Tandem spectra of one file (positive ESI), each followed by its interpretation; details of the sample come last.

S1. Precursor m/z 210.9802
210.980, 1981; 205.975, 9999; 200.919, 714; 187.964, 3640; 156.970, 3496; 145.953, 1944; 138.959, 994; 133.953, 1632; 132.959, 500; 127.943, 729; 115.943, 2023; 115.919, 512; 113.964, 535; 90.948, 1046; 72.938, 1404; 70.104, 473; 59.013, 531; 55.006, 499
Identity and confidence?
Reads as inorganic or metal-containing ion. Estimated probability 0.80. Elutes at 4.3 min.

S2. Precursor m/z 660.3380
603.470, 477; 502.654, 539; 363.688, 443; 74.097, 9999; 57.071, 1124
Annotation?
Low-mass fragments fit 74.097 C4H12N+. Formula candidates: C35H50NO11+, score 0.21. Elutes at 7.1 min.

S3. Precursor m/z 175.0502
175.050, 9999 = C9H7N2O2+ precursor; 160.063, 1274; 157.040, 372 = C9H5N2O+; 155.930, 200; 152.002, 680; 151.939, 361; 147.055, 2417 = C8H7N2O+; 133.101, 235; 133.085, 234; 132.045, 847 = C8H6NO+; 128.987, 778; 119.086, 239; 104.051, 235; 59.050, 267
Which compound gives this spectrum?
Tentative composition C9H7N2O2+. This spectrum alone may not be enough to confirm it. Estimated probability 0.84. Elutes at 5.3 min.
Candidates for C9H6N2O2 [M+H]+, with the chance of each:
  Toluene diisocyanate, Cc1ccc(N=C=O)cc1N=C=O (49%)
  toluene 2,6-diisocyanate, Cc1c(N=C=O)cccc1N=C=O (16%)
  something else (35%)

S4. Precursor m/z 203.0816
203.082, 5097 = C11H11N2O2+ precursor; 171.055, 9999 = C10H7N2O+; 125.645, 143; 109.428, 132; 50.486, 162
Identity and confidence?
Ion C11H11N2O2+, likely [M+H]+ of C11H10N2O2; structure open. This scan alone may not settle the call. Estimated probability 0.84. Elutes at 4.7 min.

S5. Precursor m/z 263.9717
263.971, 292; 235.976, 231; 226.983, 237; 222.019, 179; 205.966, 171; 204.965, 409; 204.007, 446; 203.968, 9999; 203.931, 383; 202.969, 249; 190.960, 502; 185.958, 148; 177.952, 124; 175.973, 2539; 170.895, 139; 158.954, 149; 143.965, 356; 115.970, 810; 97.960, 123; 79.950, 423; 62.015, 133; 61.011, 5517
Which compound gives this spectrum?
Reads as inorganic or metal-containing ion. Estimated probability 0.80. Elutes at 0.8 min.

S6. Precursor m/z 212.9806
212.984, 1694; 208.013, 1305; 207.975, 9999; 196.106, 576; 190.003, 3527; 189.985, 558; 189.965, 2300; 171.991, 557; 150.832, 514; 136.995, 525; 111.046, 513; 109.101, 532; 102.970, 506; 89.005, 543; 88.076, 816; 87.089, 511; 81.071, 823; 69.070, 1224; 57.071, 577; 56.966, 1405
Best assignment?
Unknown. Elutes at 0.5 min.

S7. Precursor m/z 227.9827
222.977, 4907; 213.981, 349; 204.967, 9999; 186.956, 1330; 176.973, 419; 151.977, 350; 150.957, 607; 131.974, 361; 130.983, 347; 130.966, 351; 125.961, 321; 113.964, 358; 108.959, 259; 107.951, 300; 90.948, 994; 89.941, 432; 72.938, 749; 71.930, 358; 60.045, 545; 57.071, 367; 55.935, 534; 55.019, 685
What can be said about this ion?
Reads as inorganic or metal-containing ion. Estimated probability 0.80. Elutes at 4.5 min.

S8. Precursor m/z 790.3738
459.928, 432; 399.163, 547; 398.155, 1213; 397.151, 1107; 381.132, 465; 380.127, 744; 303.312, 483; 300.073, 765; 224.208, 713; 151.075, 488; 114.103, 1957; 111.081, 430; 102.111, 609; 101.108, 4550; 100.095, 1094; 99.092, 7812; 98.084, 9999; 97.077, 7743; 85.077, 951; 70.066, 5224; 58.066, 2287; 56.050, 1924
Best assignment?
Tentative composition C42H53N4O11+. What was isolated is the M+1 isotope of that ion. Estimated probability 0.69. Elutes at 7.8 min.

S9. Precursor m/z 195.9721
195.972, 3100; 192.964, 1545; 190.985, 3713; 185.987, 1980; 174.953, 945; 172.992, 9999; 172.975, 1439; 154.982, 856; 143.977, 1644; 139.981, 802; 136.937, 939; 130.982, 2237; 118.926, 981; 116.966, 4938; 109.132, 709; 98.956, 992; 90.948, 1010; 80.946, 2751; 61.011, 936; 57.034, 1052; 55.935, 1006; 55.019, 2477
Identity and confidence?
Reads as inorganic or metal-containing ion. Estimated probability 0.80. Elutes at 1.7 min.

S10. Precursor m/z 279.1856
249.147, 2092; 246.926, 379; 237.146, 431; 220.108, 661; 219.101, 431; 200.917, 468; 174.111, 1255; 173.108, 837 = C11H13N2+; 161.115, 335; 145.084, 9999; 144.081, 8974 = C10H10N+; 108.089, 2151; 107.860, 344; 107.086, 3610 = C8H11+; 80.058, 1380; 79.059, 426; 79.055, 3205 = C6H7+; 74.097, 1171 = C4H12N+
What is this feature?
The ion is C19H23N2+. This scan alone may not settle the call. Estimated probability 0.97. Elutes at 4.5 min.

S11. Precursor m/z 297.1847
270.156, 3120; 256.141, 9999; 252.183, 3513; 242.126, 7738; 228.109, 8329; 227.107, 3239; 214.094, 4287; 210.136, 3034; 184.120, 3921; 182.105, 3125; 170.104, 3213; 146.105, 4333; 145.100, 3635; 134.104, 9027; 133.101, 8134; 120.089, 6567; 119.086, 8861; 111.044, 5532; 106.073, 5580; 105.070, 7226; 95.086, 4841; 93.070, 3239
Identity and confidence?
The ion is C20H25O2+. This scan alone may not settle the call. Much of the strong signal is not assigned to this ion. Elutes at 5.7 min.

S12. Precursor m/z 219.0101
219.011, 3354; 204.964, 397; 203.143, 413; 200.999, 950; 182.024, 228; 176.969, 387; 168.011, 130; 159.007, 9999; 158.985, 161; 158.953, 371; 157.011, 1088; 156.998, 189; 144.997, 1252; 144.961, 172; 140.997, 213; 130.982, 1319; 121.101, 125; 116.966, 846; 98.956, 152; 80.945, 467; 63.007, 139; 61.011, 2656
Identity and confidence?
Formula candidates: C6H8ClN4OS+, score 0.11. Elutes at 0.8 min.

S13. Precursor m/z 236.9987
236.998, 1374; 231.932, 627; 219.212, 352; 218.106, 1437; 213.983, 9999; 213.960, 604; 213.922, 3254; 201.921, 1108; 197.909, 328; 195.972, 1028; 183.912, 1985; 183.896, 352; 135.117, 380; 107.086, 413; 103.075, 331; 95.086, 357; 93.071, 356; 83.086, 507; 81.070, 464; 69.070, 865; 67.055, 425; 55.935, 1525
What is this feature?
Reads as inorganic or metal-containing ion. Estimated probability 0.80. Elutes at 6.4 min.

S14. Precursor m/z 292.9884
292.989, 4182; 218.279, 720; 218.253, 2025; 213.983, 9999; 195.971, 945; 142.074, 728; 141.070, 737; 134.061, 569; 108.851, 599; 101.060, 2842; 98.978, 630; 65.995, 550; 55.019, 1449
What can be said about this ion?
Reads as inorganic or metal-containing ion. Estimated probability 0.80. Elutes at 0.5 min.

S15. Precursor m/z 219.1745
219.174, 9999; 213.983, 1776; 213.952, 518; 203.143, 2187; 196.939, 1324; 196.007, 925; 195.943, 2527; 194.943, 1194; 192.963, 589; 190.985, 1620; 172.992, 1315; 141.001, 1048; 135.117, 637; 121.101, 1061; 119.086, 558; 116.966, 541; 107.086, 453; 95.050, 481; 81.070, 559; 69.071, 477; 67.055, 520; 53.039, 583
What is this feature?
Tentative composition C15H23O+. This spectrum alone may not be enough to confirm it. Elutes at 0.4 min.

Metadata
Acquired on: Q Exactive HF
Preparation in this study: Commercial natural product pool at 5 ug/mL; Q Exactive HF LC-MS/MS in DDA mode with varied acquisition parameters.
Method: DDA, isotope exclusion off
Material: commercial natural products pool
Dose: 5 ug/mL
Data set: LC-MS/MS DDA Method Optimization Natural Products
